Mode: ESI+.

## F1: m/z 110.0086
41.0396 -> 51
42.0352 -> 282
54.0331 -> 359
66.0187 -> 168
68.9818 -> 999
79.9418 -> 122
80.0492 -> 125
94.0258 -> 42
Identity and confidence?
Neutral losses: CO2 to 66.0187.

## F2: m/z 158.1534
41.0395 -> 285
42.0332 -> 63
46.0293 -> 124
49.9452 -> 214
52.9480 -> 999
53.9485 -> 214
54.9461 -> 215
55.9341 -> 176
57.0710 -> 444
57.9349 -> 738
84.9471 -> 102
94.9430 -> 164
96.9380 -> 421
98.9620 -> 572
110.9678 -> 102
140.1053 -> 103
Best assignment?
Ion formula probably C9H20NO+. This spectrum alone may not be enough to confirm it. Some main peaks are unassigned, so the spectrum may be mixed.

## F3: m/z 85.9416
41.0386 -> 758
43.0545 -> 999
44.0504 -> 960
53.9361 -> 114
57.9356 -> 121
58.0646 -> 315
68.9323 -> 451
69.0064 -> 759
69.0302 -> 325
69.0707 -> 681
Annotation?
No confident match or formula.

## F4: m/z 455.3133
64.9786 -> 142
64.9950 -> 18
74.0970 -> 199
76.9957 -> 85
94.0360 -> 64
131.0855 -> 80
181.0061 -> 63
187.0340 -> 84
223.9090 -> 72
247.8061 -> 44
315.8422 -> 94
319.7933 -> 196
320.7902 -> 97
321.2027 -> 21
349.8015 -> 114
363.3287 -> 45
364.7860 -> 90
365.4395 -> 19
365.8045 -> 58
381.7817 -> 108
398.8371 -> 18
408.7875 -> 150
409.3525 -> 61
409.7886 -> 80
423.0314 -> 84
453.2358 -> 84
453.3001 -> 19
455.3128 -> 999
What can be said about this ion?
Small ions: 131.0855 C10H11+, 74.0970 C4H12N+.

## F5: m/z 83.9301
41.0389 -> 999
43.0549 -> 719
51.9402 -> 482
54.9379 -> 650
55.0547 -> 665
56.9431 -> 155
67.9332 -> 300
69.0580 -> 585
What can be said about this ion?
Unassigned.

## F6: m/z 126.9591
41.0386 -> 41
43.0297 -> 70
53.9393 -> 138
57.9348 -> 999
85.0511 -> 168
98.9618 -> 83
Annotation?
Likely inorganic or metal-containing ion.

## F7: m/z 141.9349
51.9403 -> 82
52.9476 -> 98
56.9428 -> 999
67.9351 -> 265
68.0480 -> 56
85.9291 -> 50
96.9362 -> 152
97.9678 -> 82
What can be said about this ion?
Likely inorganic or metal-containing ion.

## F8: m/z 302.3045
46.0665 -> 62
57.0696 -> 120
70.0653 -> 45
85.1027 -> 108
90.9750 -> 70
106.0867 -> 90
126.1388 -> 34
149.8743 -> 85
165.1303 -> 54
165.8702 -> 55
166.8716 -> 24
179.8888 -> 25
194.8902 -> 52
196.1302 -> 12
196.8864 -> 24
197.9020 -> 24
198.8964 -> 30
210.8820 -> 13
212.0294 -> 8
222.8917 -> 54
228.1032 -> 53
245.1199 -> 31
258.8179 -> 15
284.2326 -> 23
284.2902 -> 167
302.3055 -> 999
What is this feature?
Ion formula probably C18H40NO2+.

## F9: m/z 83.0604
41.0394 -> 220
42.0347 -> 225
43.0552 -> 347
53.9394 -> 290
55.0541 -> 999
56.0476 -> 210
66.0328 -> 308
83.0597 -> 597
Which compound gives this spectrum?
Ion C4H7N2+, likely [M+H]+ of C4H6N2; structure open.

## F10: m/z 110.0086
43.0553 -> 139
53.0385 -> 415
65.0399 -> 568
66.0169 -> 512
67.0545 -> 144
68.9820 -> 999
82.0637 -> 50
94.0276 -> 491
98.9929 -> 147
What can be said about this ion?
Unknown.

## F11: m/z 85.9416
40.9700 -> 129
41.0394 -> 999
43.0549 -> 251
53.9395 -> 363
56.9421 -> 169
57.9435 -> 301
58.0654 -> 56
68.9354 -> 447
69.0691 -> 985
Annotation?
No confident match or formula.

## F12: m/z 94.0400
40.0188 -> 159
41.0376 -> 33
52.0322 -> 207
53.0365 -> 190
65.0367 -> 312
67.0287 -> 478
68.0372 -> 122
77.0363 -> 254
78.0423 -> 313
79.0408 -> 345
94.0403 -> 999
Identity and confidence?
The ion is C4H4N3+. This scan alone may not settle the call.

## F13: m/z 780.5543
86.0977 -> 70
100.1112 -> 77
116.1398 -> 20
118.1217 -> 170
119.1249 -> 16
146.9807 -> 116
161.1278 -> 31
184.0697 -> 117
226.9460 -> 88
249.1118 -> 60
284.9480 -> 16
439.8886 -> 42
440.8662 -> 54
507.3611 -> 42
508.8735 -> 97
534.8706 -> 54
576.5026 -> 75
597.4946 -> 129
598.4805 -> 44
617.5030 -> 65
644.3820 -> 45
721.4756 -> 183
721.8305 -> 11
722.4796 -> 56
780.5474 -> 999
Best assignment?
Tentatively the lipid PC 36:4;O (C44H80NO9P, [M+H-H2O]+).

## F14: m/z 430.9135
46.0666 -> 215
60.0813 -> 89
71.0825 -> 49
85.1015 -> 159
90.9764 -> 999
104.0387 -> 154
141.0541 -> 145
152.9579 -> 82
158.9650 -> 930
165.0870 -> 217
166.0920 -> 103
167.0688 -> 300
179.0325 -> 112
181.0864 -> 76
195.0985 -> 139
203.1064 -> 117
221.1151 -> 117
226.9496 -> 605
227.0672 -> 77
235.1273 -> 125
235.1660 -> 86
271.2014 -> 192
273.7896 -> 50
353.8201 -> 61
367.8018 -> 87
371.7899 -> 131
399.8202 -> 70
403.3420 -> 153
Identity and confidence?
Small ions: 85.1015 C6H13+, 60.0813 C3H10N+.

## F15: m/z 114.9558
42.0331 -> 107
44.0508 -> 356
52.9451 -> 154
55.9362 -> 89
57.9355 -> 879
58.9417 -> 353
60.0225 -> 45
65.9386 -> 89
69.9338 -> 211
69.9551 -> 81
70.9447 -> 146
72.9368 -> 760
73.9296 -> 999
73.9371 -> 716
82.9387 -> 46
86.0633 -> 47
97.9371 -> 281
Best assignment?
Likely inorganic or metal-containing ion.

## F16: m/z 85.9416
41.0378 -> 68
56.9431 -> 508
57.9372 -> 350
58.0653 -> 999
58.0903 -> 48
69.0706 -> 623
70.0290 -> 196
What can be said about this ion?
Unknown.

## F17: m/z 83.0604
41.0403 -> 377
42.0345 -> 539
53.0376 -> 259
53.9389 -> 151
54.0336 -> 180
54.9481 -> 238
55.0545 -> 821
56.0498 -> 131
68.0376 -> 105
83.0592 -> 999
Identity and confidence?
The ion is C4H7N2+.

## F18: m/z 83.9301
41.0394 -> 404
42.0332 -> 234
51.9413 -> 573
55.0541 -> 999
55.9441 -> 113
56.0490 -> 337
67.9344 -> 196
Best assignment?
Unassigned.

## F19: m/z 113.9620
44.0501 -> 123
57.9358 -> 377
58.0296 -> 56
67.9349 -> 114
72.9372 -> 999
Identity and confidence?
Likely inorganic or metal-containing ion.

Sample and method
Sample origin: Homo sapiens
MS platform: 6545 Q-TOF LC/MS
Study: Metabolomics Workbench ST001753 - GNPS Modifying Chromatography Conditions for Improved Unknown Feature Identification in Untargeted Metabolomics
Keywords: GNPS
Repository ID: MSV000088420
